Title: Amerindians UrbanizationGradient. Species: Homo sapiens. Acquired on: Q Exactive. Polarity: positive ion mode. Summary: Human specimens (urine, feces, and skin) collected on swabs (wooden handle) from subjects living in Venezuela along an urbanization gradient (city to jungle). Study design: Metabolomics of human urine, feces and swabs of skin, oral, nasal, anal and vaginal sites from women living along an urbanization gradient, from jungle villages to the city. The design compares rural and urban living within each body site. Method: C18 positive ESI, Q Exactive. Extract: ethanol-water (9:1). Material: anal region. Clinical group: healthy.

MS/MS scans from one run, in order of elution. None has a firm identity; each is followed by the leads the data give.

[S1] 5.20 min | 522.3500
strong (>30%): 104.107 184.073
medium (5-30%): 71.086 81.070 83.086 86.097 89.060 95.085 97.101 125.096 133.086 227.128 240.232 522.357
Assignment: Low-mass fragments fit 104.107 C5H14NO+, 97.101 C7H13+, 95.085 C7H11+, 89.060 C4H9O2+, 86.097 C5H12N+.

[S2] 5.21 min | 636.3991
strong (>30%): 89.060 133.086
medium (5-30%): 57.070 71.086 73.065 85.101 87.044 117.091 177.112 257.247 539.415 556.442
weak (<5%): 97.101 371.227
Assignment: Ion C28H62NO12S+, likely [M+NH4]+ of C28H58O12S; structure open. Class: Organic sulfuric acids and derivatives. (p = 0.82).
Possible structures for C28H58O12S [M+NH4]+ (probability): CCCCCCCCCCCCOCCOCCOCCOCCOCCOCCOCCOCCOS(=O)(=O)O 50% | none of these 50%

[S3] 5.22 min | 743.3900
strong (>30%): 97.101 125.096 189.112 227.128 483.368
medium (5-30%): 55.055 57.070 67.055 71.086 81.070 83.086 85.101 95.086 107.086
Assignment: Low-mass fragments fit 97.101 C7H13+, 95.086 C7H11+, 83.086 C6H11+, 71.086 C5H11+, 57.070 C4H9+. Tentative formulas, best first: C30H63O20+ (score 0.19, explains 97%).

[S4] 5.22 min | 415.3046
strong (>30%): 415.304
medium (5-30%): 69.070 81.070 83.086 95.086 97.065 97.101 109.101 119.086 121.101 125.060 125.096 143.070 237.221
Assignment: Best ion formula, uncertain: C23H43O6+. This ion alone may not settle the call. (p = 0.66)

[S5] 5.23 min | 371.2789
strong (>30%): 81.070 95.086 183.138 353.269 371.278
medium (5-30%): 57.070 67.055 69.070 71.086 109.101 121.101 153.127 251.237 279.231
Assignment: Mass differences fit H2O to 353.269. A weak lead: MG 18:2;O, C21H38O5, [M+H]+. (p = 0.55)

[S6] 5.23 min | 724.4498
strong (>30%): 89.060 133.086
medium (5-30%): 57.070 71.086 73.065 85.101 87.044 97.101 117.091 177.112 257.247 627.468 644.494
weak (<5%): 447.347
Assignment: Ion C32H70NO14S+, likely [M+NH4]+ of C32H66O14S; structure open. (p = 0.73).
Possible structures for C32H66O14S [M+NH4]+ (probability): CCCCCCCCCCCCOCCOCCOCCOCCOCCOCCOCCOCCOCCOCCOS(=O)(=O)O 43% | none of these 57%

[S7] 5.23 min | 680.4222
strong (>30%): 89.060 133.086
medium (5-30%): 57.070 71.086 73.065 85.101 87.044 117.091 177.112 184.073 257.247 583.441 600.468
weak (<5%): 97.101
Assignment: [M+NH4]+ of C30H62O13S; a weak lead is CCCCCCCCCCCCOCCOCCOCCOCCOCCOCCOCCOCCOCCOS(=O)(=O)O or something close to it. (p = 0.56).
Possible structures for C30H62O13S [M+NH4]+ (probability): CCCCCCCCCCCCOCCOCCOCCOCCOCCOCCOCCOCCOCCOS(=O)(=O)O 56% | none of these 44%

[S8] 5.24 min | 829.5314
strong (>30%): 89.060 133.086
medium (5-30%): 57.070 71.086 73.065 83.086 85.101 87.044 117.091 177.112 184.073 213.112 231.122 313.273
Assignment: Low-mass fragments fit 89.060 C4H9O2+, 85.101 C6H13+, 73.065 C4H9O+, 71.086 C5H11+, 57.070 C4H9+.

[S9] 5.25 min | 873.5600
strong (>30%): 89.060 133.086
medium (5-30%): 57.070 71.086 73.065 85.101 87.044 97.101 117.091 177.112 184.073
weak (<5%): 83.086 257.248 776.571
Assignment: Low-mass fragments fit 89.060 C4H9O2+, 87.044 C4H7O2+, 85.101 C6H13+, 71.086 C5H11+, 57.070 C4H9+.

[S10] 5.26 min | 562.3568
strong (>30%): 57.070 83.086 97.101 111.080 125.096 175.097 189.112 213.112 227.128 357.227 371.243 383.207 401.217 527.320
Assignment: Mass differences fit H2O + NH3 to 527.320. Best ion formula, uncertain: C28H52NO10+.

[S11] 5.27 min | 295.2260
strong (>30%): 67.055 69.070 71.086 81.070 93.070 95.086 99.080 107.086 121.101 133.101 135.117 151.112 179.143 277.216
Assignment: Mass differences fit H2O to 277.216. Ion C18H31O3+, likely [M+H]+ of C18H30O3; structure open. Class: Fatty Acyls. (p = 0.97)

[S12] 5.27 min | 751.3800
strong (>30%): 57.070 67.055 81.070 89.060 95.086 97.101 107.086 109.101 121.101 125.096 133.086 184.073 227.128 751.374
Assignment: Low-mass fragments fit 125.096 C8H13O+, 107.086 C8H11+, 95.086 C7H11+, 89.060 C4H9O2+, 81.070 C6H9+.

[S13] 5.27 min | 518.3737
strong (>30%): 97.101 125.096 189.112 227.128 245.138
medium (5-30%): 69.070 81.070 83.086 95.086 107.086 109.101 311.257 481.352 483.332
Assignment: Low-mass fragments fit 107.086 C8H11+, 97.101 C7H13+, 95.086 C7H11+, 83.086 C6H11+, 81.070 C6H9+.

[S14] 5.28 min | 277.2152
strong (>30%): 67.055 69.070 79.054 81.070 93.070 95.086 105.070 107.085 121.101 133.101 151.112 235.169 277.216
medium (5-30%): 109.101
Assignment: Mass differences fit C3H6 to 235.169. Best ion formula, uncertain: C16H30NaO2+. This ion alone may not settle the call. (p = 0.83)

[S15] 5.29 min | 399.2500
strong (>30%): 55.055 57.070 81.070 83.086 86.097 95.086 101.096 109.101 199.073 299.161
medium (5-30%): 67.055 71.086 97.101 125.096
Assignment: Low-mass fragments fit 109.101 C8H13+, 86.097 C5H12N+, 83.086 C6H11+, 57.070 C4H9+, 55.055 C4H7+.

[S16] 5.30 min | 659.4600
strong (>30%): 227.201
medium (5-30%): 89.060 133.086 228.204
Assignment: Best ion formula, uncertain: C36H64N2NaO7+. This spectrum alone may not be enough to confirm it. (p = 0.63)

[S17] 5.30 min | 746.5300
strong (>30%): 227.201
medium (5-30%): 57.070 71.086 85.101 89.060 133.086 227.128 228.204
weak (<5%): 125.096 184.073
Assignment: Peaks explained: 227.201 C14H27O2+, 89.060 C4H9O2+. [M+NH4]+ of C36H72O14; a weak lead is CCCCCCCCCCCC(=O)OCCOCCOCCOCCOCCOCCOCCOCCOCCOCCOCCOCCO or something close to it. Class: Fatty Acyls. (p = 0.67).
Possible structures for C36H72O14 [M+NH4]+ (probability): CCCCCCCCCCCC(=O)OCCOCCOCCOCCOCCOCCOCCOCCOCCOCCOCCOCCO 67% | none of these 33%

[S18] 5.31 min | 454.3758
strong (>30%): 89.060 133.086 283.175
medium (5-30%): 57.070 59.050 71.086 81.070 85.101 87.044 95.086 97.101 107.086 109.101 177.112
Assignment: [M+NH4]+ of C23H48O7; a weak lead is CCCCCCCCCCCOCCOCCOCCOCCOCCOCCO or something close to it. Class: Organooxygen compounds. (p = 0.61).
Possible structures for C23H48O7 [M+NH4]+ (probability): CCCCCCCCCCCOCCOCCOCCOCCOCCOCCO 61% | none of these 39%

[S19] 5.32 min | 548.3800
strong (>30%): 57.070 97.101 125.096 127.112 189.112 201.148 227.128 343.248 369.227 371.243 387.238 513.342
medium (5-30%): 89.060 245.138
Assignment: Mass differences fit H2O + NH3 to 513.342. Peaks explained: 227.128 C12H19O4+, 189.112 C9H17O4+, 125.096 C8H13O+, 97.101 C7H13+. Best ion formula, uncertain: C28H54NO9+.

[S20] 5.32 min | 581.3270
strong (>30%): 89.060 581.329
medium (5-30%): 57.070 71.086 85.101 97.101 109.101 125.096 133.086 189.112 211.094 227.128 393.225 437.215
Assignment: Best ion formula, uncertain: C29H50NaO10+.

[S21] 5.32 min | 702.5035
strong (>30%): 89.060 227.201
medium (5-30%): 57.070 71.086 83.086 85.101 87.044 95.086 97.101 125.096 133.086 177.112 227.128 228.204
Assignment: [M+NH4]+ of C34H68O13; a weak lead is CCCCCCCCCCCC(=O)OCCOCCOCCOCCOCCOCCOCCOCCOCCOCCOCCO or something close to it. This scan alone may not settle the call. (p = 0.59).
Possible structures for C34H68O13 [M+NH4]+ (probability): CCCCCCCCCCCC(=O)OCCOCCOCCOCCOCCOCCOCCOCCOCCOCCOCCO 59% | none of these 41%

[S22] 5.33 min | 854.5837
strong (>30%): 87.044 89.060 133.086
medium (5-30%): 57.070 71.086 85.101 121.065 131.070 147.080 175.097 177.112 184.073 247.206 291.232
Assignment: Fragments: 133.086 C6H13O3+, 89.060 C4H9O2+. [M+NH4]+ of C43H80O15; a weak lead is CCCCCCCCCc1ccc(OCCOCCOCCOCCOCCOCCOCCOCCOCCOCCOCCOCCOCCOCCO)cc1 or something close to it. Class: Phenol ethers. (p = 0.52).
Possible structures for C43H80O15 [M+NH4]+ (probability): CCCCCCCCCc1ccc(OCCOCCOCCOCCOCCOCCOCCOCCOCCOCCOCCOCCOCCOCCO)cc1 33% | CCC(C)CCC(CC)c1ccc(OCCOCCOCCOCCOCCOCCOCCOCCOCCOCCOCCOCCOCCOCCO)cc1 6% | CCCCCCC(C)(C)c1ccc(OCCOCCOCCOCCOCCOCCOCCOCCOCCOCCOCCOCCOCCOCCO)cc1 4% | none of these 57%

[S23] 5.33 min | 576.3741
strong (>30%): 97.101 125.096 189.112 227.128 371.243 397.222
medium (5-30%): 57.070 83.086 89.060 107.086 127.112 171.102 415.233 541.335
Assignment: Mass differences fit H2O + NH3 to 541.335. Fragments: 227.128 C12H19O4+, 125.096 C8H13O+. Best ion formula, uncertain: C29H54NO10+.

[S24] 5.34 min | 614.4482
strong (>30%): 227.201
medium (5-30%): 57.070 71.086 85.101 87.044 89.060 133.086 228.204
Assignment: [M+NH4]+ of C30H60O11; a weak lead is CCCCCCCCCCCC(=O)OCCOCCOCCOCCOCCOCCOCCOCCOCCO or something close to it. (p = 0.70).
Possible structures for C30H60O11 [M+NH4]+ (probability): CCCCCCCCCCCC(=O)OCCOCCOCCOCCOCCOCCOCCOCCOCCO 70% | none of these 30%

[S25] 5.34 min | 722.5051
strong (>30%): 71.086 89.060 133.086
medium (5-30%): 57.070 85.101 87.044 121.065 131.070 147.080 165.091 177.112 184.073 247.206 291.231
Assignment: Fragment formulas: 291.231 C19H31O2+, 133.086 C6H13O3+, 89.060 C4H9O2+, 87.044 C4H7O2+, 85.101 C6H13+, 71.086 C5H11+. [M+NH4]+ of C37H68O12; a weak lead is CCCCCCCCCc1ccc(OCCOCCOCCOCCOCCOCCOCCOCCOCCOCCOCCO)cc1 or something close to it. Class: Phenol ethers. (p = 0.53).
Possible structures for C37H68O12 [M+NH4]+ (probability): CCCCCCCCCc1ccc(OCCOCCOCCOCCOCCOCCOCCOCCOCCOCCOCCO)cc1 37% | CCCCCCC(C)(C)c1ccc(OCCOCCOCCOCCOCCOCCOCCOCCOCCOCCOCCO)cc1 11% | CCC(C)CCC(CC)c1ccc(OCCOCCOCCOCCOCCOCCOCCOCCOCCOCCOCCO)cc1 6% | none of these 46%

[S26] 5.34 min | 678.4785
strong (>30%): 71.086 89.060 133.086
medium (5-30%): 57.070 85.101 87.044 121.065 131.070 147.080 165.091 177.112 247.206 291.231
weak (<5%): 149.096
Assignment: [M+NH4]+ of C35H64O11; a weak lead is CCCCCCCCCc1ccc(OCCOCCOCCOCCOCCOCCOCCOCCOCCOCCO)cc1 or something close to it. (p = 0.52).
Possible structures for C35H64O11 [M+NH4]+ (probability): CCCCCCCCCc1ccc(OCCOCCOCCOCCOCCOCCOCCOCCOCCOCCO)cc1 18% | CCCCCCC(C)(C)c1ccc(OCCOCCOCCOCCOCCOCCOCCOCCOCCOCCO)cc1 14% | CC(C)CC(C)CC(C)c1ccc(OCCOCCOCCOCCOCCOCCOCCOCCOCCOCCO)cc1 6% | none of these 62%

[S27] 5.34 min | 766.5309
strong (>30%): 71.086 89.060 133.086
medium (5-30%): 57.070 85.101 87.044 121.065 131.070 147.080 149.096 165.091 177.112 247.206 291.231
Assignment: Peaks explained: 133.086 C6H13O3+, 89.060 C4H9O2+, 71.086 C5H11+. [M+NH4]+ of C39H72O13; a weak lead is CCCCCCCCCc1ccc(OCCOCCOCCOCCOCCOCCOCCOCCOCCOCCOCCOCCO)cc1 or something close to it. (p = 0.52).
Possible structures for C39H72O13 [M+NH4]+ (probability): CCCCCCCCCc1ccc(OCCOCCOCCOCCOCCOCCOCCOCCOCCOCCOCCOCCO)cc1 33% | CCCCCCC(C)(C)c1ccc(OCCOCCOCCOCCOCCOCCOCCOCCOCCOCCOCCOCCO)cc1 4% | none of these 63%

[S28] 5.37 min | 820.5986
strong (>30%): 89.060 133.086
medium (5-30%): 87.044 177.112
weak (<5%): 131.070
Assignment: Ion C40H86NO15+, likely [M+NH4]+ of C40H82O15; structure open. (p = 0.86).
Possible structures for C40H82O15 [M+NH4]+ (probability): CCCCCCCCCCCCOCCOCCOCCOCCOCCOCCOCCOCCOCCOCCOCCOCCOCCOCCO 30% | none of these 70%

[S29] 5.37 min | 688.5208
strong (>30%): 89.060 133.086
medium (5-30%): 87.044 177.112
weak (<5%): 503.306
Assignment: Ion C34H74NO12+, likely [M+NH4]+ of C34H70O12; structure open. (p = 0.89).
Possible structures for C34H70O12 [M+NH4]+ (probability): CCCCCCCCCCCCOCCOCCOCCOCCOCCOCCOCCOCCOCCOCCOCCO 36% | CCCCCCCCCCC(C)OCCOCCOCCOCCOCCOCCOCCOCCOCCOCCOCCO (in silico) 4% | none of these 60%
